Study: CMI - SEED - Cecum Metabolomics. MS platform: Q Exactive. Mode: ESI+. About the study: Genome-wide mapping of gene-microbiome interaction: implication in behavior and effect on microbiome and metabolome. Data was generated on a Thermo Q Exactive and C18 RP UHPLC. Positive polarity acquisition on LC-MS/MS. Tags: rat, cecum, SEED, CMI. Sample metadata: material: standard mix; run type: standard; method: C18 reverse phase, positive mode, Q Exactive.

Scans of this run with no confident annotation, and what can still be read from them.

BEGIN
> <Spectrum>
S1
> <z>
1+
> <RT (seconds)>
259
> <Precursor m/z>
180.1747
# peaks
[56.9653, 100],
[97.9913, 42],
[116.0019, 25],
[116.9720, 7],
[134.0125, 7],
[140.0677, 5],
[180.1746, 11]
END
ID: Composition C12H22N+; not identified further. May be an in-source fragment. Much of the strong signal is not assigned to this ion.

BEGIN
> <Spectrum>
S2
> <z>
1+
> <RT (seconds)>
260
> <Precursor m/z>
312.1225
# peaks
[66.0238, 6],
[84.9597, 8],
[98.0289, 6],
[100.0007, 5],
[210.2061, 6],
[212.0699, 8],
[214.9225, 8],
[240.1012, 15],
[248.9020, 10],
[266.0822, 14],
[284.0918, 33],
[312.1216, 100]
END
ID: Candidate ion formulas, none certain: C18H18NO4+ (46% of fragment height). If C18H18NO4+: fragment formulas: 284.0918 C16H14NO4+, 266.0822 C16H12NO3+, 240.1012 C15H14NO2+, 212.0699 C13H10NO2+. Mass differences fit C2H4 to 284.0918.

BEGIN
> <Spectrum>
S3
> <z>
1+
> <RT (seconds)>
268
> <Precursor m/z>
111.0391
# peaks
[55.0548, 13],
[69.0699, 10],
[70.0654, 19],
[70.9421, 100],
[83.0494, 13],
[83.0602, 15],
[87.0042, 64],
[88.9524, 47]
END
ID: No annotation.

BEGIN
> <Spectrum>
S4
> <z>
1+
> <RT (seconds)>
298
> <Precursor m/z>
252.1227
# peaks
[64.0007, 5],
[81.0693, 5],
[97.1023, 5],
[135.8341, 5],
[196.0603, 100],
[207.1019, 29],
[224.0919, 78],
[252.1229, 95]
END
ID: Likely CCOC(=O)c1cc(C(=O)OCC)c(C)nc1C (C13H17NO4, [M+H]+). Class: Pyridines and derivatives.
Peak assignments: 252.1229 C13H18NO4+ precursor | 224.0919 C11H14NO4+ (loss of C2H4) | 207.1019 C12H15O3+ (loss of CH3NO) | 196.0603 C9H10NO4+ (loss of C4H8) | 81.0693 C6H9+ (loss of C7H9NO4)
Possible structures for C13H17NO4 [M+H]+ (probability): CCOC(=O)c1cc(C(=O)OCC)c(C)nc1C 0.72 | diethyl 2-ethylpyridine-3,5-dicarboxylate, CCOC(=O)c1cnc(CC)c(C(=O)OCC)c1 0.08 | none of these 0.20

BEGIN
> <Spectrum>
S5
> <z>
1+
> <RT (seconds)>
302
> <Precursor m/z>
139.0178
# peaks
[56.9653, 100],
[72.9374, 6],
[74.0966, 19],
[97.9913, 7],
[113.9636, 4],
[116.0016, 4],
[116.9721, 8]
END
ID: Reads as inorganic or metal-containing ion.

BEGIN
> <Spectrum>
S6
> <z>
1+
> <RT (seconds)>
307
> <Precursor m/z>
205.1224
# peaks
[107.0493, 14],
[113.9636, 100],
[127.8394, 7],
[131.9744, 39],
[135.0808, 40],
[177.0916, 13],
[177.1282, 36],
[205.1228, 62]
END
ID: Tentative composition C13H17O2+.

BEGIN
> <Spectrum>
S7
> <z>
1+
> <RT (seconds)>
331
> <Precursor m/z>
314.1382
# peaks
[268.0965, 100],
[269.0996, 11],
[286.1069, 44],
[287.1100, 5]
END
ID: Likely Coumarin 314, CCOC(=O)c1cc2cc3c4c(c2oc1=O)CCCN4CCC3 (C18H19NO4, [M+H]+). Class: Coumarins and derivatives.
Peak assignments: 286.1069 C16H16NO4+ (loss of C2H4) | 268.0965 C16H14NO3+ (loss of C2H6O)
Possible structures for C18H19NO4 [M+H]+ (probability): Coumarin 314, CCOC(=O)c1cc2cc3c4c(c2oc1=O)CCCN4CCC3 0.89 | none of these 0.11

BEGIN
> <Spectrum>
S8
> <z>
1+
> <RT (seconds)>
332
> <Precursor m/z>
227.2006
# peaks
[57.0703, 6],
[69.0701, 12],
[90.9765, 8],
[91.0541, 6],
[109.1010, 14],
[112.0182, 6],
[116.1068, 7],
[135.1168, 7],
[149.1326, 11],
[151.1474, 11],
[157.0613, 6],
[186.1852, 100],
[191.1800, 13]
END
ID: Tentative composition C14H27O2+. This ion alone may not settle the call. Much of the strong signal is not assigned to this ion.

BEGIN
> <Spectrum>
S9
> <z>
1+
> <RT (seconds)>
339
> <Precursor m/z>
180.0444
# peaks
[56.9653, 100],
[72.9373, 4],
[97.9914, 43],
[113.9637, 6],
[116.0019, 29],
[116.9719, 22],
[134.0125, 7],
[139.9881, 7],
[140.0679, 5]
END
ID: Likely calcium adduct ion: CaC6H10N3O+.

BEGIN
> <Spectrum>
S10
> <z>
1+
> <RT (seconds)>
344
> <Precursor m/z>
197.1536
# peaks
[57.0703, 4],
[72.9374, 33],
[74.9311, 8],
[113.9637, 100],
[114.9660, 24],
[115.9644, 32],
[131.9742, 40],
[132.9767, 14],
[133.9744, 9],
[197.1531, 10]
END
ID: Reads as inorganic or metal-containing ion.

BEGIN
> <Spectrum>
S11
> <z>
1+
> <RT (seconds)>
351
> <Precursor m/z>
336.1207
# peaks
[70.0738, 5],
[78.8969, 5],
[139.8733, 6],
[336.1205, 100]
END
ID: Tentative composition C18H19NNaO4+. This ion alone may not settle the call.

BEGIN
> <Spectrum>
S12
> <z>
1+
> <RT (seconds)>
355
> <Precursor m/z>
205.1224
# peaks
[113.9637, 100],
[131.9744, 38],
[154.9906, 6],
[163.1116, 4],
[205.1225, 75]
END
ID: Reads as inorganic or metal-containing ion.

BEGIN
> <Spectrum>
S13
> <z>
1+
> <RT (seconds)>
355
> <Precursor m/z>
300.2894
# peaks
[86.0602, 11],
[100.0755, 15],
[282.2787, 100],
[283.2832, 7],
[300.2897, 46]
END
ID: Tentatively the lipid SPB 18:1;O2 (C18H37NO2, [M+H]+).
Peak assignments: 300.2897 C18H38NO2+ precursor | 282.2787 C18H36NO+ (loss of H2O) | 100.0755 C5H10NO+ | 86.0602 C4H8NO+

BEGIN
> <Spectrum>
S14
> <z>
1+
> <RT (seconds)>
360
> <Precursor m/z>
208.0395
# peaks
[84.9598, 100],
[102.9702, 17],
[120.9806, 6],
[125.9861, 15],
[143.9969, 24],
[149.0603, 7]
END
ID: Likely calcium adduct ion: CaC7H10N3O2+.

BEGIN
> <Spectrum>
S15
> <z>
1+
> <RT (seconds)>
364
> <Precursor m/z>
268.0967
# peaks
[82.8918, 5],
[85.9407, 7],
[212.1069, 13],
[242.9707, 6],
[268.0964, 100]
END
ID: Composition C16H14NO3+; not identified further.

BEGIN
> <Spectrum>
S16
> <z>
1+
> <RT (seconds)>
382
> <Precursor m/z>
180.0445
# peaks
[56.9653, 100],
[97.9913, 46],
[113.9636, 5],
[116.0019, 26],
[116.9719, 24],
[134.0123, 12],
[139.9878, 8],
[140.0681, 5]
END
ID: Likely calcium adduct ion: CaC6H10N3O+.

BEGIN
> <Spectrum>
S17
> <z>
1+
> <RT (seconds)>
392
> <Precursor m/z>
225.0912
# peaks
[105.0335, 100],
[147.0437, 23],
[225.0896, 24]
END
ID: Likely Dibenzoylmethane, O=C(CC(=O)c1ccccc1)c1ccccc1 (C15H12O2, [M+H]+).
Peak assignments: 225.0896 C15H13O2+ precursor | 147.0437 C9H7O2+ (loss of C6H6) | 105.0335 C7H5O+ benzoyl
Possible structures for C15H12O2 [M+H]+ (probability): Dibenzoylmethane, O=C(CC(=O)c1ccccc1)c1ccccc1 0.77 | none of these 0.23

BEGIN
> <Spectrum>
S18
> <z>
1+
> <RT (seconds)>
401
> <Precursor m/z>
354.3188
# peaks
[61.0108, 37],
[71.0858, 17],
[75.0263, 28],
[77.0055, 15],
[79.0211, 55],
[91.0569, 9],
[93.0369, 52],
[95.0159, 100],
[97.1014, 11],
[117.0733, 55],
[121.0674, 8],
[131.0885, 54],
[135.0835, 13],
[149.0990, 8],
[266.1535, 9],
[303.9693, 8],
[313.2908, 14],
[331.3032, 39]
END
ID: No confident match or formula.

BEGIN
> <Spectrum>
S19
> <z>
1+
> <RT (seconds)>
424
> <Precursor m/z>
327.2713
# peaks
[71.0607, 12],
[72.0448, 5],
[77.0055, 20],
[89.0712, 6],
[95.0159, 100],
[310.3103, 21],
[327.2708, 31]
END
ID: Not annotated.

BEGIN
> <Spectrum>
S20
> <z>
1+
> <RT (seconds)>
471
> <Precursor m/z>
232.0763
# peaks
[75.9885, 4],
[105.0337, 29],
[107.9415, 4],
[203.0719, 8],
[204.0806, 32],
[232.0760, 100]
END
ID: Likely 2-Cyano-3,3-diphenylacrylic acid, N#CC(C(=O)O)=C(c1ccccc1)c1ccccc1 (C16H11NO2, [M+H-H2O]+). Class: Benzene and substituted derivatives.
Peak assignments: 232.0760 C16H10NO+ precursor | 204.0806 C15H10N+ (loss of CO) | 105.0337 C7H5O+ (loss of C9H5N)
Possible structures for C16H11NO2 [M+H-H2O]+ (probability): 2-Cyano-3,3-diphenylacrylic acid, N#CC(C(=O)O)=C(c1ccccc1)c1ccccc1 0.78 | none of these 0.22

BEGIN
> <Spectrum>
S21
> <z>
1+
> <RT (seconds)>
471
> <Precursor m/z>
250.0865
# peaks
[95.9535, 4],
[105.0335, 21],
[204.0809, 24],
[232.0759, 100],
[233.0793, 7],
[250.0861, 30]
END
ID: [M+H]+ of C16H11NO2; best candidate, uncertain: 2-Cyano-3,3-diphenylacrylic acid, N#CC(C(=O)O)=C(c1ccccc1)c1ccccc1.
Peak assignments: 250.0861 C16H12NO2+ precursor | 232.0759 C16H10NO+ (loss of H2O) | 204.0809 C15H10N+ (loss of CH2O2) | 105.0335 C7H5O+ (loss of C9H7NO)
Possible structures for C16H11NO2 [M+H]+ (probability): 2-Cyano-3,3-diphenylacrylic acid, N#CC(C(=O)O)=C(c1ccccc1)c1ccccc1 0.67 | none of these 0.33

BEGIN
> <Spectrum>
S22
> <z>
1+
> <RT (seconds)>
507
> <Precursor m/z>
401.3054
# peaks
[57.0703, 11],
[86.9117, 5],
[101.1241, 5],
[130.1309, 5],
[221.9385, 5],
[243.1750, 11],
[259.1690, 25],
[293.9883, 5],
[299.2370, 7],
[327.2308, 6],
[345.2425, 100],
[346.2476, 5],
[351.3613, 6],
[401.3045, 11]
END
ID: Ion C26H41O3+, likely [M+H]+ of C26H40O3; structure open.
Peak assignments: 401.3045 C26H41O3+ precursor | 345.2425 C22H33O3+ (loss of C4H8) | 327.2308 C22H31O2+ (loss of C4H10O) | 299.2370 C21H31O+ (loss of C5H10O2) | 259.1690 C17H23O2+ (loss of C9H18O) | 243.1750 C17H23O+ (loss of C9H18O2) | 57.0703 C4H9+

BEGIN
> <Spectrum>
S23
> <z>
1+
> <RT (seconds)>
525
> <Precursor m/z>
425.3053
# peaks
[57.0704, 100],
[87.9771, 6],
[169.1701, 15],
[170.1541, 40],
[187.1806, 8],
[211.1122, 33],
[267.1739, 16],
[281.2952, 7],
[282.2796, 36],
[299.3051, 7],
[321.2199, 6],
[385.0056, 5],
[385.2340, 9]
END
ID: No confident match or formula.

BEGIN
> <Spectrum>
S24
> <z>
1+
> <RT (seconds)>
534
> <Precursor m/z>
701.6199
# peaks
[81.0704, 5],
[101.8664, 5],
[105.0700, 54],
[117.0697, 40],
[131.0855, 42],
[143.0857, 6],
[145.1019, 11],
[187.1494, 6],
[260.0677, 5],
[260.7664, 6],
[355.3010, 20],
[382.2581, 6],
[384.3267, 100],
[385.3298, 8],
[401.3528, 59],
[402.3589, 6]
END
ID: [M+H]+ of C44H80N2O4; a weak lead is CCCCCCC(O)CCCCCCCCCCC(=O)NCc1cccc(CNC(=O)CCCCCCCCCCC(O)CCCCCC)c1 or something close to it. Class: Fatty Acyls.
Peak assignments: 401.3528 C26H45N2O+ | 384.3267 C26H42NO+ | 355.3010 C25H39O+ | 145.1019 C11H13+ | 143.0857 C11H11+ | 131.0855 C10H11+ | 117.0697 C9H9+ | 105.0700 C8H9+ | 81.0704 C6H9+
Possible structures for C44H80N2O4 [M+H]+ (probability): CCCCCCC(O)CCCCCCCCCCC(=O)NCc1cccc(CNC(=O)CCCCCCCCCCC(O)CCCCCC)c1 0.52 | none of these 0.48

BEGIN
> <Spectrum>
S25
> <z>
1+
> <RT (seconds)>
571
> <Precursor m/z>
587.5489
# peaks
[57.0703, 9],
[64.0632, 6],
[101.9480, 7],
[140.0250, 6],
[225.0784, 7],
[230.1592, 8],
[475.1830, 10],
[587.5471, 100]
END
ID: Composition C36H72N2NaO2+; not identified further. This ion alone may not settle the call.
